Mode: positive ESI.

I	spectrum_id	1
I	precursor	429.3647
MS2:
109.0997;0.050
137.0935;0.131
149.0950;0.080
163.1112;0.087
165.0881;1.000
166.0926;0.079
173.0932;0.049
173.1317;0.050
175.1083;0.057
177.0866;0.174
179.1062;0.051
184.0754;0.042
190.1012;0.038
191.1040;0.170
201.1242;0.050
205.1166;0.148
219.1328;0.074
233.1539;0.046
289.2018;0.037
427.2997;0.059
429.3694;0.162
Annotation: Formula candidates: C24H49N2O4+ (score 0.33, explains 84%). RT = 10.6 min

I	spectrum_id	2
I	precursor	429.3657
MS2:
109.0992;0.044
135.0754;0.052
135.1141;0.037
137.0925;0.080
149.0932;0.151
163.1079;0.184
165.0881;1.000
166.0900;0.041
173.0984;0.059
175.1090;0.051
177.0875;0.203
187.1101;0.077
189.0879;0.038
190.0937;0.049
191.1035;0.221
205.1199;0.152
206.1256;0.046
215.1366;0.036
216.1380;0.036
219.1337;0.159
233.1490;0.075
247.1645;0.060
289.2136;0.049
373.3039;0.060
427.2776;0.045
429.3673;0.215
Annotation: Ion formula C29H49O2+; adduct and structure open. A better scan would help confirm this. Some main peaks are unassigned, so the spectrum may be mixed. RT = 10.7 min

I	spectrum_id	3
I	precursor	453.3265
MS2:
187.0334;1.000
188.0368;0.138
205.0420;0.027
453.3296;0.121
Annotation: Best ion formula, uncertain: C28H46NaO3+. Another ion of the same compound would help confirm this. Estimated probability 0.68. RT = 10.7 min.
Fragment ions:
  m/z 453.3296 precursor
  m/z 187.0334 C9H8NaO3+

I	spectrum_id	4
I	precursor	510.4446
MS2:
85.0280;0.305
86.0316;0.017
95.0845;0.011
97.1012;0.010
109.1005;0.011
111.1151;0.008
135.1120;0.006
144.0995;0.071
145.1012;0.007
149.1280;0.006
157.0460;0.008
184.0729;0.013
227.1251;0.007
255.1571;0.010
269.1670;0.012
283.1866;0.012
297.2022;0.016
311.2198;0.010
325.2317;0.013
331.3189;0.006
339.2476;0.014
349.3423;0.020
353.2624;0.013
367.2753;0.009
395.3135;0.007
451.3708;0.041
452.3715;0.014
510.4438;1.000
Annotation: Tentatively the lipid CAR 24:1 (C31H60NO4, [M]+). Estimated probability 0.56. RT = 9.6 min.
Fragment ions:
  m/z 510.4438 precursor
  m/z 451.3708 C28H51O4+ (loss of C3H9N)
  m/z 349.3423 C24H45O+
  m/z 339.2476 C20H35O4+
  m/z 297.2022 C17H29O4+
  m/z 144.0995 C7H14NO2+
  m/z 85.0280 C4H5O2+

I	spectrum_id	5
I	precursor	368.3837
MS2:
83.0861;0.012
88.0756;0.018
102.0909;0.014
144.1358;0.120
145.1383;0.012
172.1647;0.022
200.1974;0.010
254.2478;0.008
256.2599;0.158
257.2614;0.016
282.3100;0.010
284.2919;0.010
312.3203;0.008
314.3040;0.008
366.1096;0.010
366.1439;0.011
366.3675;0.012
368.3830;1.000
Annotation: Tentatively N-octylhexadecanamide, CCCCCCCCCCCCCCCC(=O)NCCCCCCCC or a related isomer (C24H49NO, [M+H]+). Likely class: Fatty Acyls. Estimated probability 0.51. RT = 10.3 min.
Ranked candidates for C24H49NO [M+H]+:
  N-octylhexadecanamide, CCCCCCCCCCCCCCCC(=O)NCCCCCCCC (0.39)
  N-hexadecyloctanamide, CCCCCCCCCCCCCCCCNC(=O)CCCCCCC (0.16)
  N,N-dioctyloctanamide, CCCCCCCCN(CCCCCCCC)C(=O)CCCCCCC (0.06)
  2-ethyl-N,N-bis(2-ethylhexyl)hexanamide, CCCCC(CC)CN(CC(CC)CCCC)C(=O)C(CC)CCCC (0.03)
  none of these (0.36)
Fragment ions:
  m/z 368.3830 precursor
  m/z 284.2919 C18H38NO+ (loss of C6H12)
  m/z 256.2599 C16H34NO+
  m/z 254.2478 C16H32NO+
  m/z 144.1358 C8H18NO+
  m/z 102.0909 C5H12NO+
  m/z 88.0756 C4H10NO+
  m/z 83.0861 C6H11+

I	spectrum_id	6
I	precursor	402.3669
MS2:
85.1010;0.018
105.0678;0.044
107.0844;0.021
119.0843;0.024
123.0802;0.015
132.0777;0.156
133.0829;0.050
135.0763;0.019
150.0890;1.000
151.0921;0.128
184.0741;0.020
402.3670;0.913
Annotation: Likely formula C27H47NO ([M+H]+, ion C27H48NO+). Estimated probability 0.78. RT = 10.5 min.
Ranked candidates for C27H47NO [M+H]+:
  N-octadecyl-3-phenylpropanamide, CCCCCCCCCCCCCCCCCCNC(=O)CCc1ccccc1 (0.18)
  CCCCCCCCCCCCCCCCCCNC(=O)c1ccc(CC)cc1 (in silico) (0.11)
  none of these (0.71)
Fragment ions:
  m/z 402.3670 precursor
  m/z 150.0890 C9H12NO+
  m/z 105.0678 C8H9+

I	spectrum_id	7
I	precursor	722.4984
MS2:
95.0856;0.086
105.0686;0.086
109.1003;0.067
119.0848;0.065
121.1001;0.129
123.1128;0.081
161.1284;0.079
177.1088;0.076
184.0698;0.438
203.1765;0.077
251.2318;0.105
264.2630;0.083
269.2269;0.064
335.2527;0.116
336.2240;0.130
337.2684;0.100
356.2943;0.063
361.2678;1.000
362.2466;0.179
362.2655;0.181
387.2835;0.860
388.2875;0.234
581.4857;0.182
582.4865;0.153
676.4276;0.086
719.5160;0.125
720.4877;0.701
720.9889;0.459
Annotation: Precursor loses C2H8NO4P to 581.4857. Small ions: 95.0856 C7H11+. RT = 10.8 min

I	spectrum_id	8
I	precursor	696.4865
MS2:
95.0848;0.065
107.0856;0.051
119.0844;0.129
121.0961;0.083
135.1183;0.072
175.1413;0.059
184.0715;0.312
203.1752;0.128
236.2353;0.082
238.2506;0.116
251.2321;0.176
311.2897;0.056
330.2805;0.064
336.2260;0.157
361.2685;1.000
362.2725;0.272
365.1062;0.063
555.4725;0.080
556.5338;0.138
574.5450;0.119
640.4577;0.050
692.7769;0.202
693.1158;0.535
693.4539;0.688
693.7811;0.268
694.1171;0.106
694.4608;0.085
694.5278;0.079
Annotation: Best ion formula, uncertain: C39H71NO7P+. Some main peaks are unassigned, so the spectrum may be mixed. RT = 10.7 min

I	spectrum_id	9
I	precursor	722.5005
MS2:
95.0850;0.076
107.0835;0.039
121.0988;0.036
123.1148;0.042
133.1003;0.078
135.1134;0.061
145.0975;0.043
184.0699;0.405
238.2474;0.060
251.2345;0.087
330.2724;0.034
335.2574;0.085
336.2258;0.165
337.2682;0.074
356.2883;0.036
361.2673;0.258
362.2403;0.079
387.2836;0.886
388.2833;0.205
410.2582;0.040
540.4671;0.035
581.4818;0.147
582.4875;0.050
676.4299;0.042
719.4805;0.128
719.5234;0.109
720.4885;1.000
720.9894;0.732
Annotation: Best ion formula, uncertain: C41H73NO7P+. A better scan would help confirm this. Estimated probability 0.66. RT = 10.7 min.
Fragment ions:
  m/z 388.2833 C24H38NO3+
  m/z 362.2403 C18H37NO4P+
  m/z 337.2682 C21H37O3+
  m/z 336.2258 C16H35NO4P+
  m/z 335.2574 C21H35O3+
  m/z 251.2345 C17H31O+
  m/z 133.1003 C10H13+
  m/z 123.1148 C9H15+
  m/z 95.0850 C7H11+

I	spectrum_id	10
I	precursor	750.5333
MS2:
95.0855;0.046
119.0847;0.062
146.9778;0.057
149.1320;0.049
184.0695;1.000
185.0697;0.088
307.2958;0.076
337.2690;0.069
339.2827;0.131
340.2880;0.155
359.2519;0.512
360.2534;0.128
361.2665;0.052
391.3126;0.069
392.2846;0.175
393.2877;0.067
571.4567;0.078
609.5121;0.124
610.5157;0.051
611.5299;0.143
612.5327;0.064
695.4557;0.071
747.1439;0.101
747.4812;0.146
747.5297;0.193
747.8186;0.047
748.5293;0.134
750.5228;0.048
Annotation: Best ion formula, uncertain: C43H77NO7P+. A better scan would help confirm this. RT = 10.4 min

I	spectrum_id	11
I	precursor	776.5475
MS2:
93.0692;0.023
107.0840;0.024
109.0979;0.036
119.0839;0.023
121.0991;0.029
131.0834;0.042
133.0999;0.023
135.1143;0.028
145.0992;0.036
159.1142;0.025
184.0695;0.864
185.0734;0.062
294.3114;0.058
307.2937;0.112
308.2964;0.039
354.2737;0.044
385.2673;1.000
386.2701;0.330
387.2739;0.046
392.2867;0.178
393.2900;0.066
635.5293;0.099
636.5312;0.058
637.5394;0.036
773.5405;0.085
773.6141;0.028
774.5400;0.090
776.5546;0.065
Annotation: Ion formula C45H79NO7P+; adduct and structure open. RT = 10.6 min

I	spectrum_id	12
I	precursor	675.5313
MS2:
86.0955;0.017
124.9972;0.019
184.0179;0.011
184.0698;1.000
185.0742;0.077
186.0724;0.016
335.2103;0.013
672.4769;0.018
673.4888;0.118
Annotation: Ion formula C37H76N2O6P+; adduct and structure open. RT = 10.3 min

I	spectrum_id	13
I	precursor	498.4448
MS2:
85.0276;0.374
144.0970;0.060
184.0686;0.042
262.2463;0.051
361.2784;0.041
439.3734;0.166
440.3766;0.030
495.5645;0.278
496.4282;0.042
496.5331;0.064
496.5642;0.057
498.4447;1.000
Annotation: Best ion formula, uncertain: C30H60NO4+. RT = 10.1 min

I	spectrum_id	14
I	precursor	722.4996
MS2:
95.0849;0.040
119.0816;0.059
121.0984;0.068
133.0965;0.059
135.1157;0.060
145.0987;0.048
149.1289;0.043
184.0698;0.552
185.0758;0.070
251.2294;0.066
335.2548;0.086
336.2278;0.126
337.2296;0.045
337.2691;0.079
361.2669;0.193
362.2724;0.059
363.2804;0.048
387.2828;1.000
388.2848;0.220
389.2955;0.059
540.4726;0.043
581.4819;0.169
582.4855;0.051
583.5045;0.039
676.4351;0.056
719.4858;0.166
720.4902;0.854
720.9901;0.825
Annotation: Best ion formula, uncertain: C41H73NO7P+. A better scan would help confirm this. RT = 10.7 min

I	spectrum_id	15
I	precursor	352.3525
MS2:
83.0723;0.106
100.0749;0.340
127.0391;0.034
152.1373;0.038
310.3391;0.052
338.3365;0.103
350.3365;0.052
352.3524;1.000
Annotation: Best ion formula, uncertain: C23H46NO+. Estimated probability 0.51. RT = 9.9 min.
Fragment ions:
  m/z 352.3524 precursor
  m/z 338.3365 C22H44NO+ (loss of CH2)
  m/z 100.0749 C5H10NO+

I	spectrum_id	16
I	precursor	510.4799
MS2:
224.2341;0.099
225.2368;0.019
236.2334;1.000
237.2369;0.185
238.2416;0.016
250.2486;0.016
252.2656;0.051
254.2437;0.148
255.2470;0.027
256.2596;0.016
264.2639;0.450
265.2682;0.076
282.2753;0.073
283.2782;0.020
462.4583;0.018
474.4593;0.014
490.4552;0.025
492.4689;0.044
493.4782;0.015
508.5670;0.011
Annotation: Tentatively the lipid Cer 32:1;O2 (C32H63NO3, [M+H]+). Estimated probability 0.61. RT = 10.8 min.
Fragment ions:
  m/z 282.2753 C18H36NO+
  m/z 254.2437 C16H32NO+
  m/z 252.2656 C17H34N+
  m/z 236.2334 C16H30N+
  m/z 224.2341 C15H30N+

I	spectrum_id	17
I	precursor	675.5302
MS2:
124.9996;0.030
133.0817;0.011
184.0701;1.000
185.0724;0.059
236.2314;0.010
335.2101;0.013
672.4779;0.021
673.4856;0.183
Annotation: Ion formula C37H76N2O6P+; adduct and structure open. RT = 10.3 min

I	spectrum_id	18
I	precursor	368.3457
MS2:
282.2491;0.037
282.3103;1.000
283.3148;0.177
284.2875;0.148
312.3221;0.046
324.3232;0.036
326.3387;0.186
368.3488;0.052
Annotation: Best ion formula, uncertain: C23H46NO2+. A better scan would help confirm this. Some main peaks are unassigned, so the spectrum may be mixed. RT = 10.5 min

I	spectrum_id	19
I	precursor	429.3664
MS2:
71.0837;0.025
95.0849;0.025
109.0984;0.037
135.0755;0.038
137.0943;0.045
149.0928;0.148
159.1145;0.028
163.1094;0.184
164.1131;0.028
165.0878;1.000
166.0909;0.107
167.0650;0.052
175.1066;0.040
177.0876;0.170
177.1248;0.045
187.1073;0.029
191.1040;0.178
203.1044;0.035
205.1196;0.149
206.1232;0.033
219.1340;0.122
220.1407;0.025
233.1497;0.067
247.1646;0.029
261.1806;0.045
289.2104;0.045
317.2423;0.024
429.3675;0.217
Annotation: Best ion formula, uncertain: C29H49O2+. A better scan would help confirm this. Some main peaks are unassigned, so the spectrum may be mixed. RT = 10.7 min

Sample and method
Source given for the study: food metagenome
MS platform: maXis
Material: Beef_shortribs_cooked_NS_as_to_fat_eaten
Method: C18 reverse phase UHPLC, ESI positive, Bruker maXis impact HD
Setting: solid material, frozen
Extract: ethanol-water (19:1)
Data set: GFOP - Food - Beverage - Data set 1
